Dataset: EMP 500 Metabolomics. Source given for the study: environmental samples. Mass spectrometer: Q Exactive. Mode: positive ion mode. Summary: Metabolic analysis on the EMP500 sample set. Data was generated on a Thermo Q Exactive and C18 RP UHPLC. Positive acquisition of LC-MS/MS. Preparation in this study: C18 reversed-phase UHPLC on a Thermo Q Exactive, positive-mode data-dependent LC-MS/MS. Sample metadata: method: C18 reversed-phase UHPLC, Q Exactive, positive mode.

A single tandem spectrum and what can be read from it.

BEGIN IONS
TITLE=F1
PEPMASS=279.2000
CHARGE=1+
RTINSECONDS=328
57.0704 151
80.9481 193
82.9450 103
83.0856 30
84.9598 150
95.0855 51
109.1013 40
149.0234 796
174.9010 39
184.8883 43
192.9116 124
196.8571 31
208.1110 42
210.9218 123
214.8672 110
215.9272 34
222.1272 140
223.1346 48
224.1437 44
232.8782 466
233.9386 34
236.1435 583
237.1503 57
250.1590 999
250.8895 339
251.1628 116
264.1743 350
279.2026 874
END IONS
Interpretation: Small ions: 57.0704 C4H9+. Formula: undetermined. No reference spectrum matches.
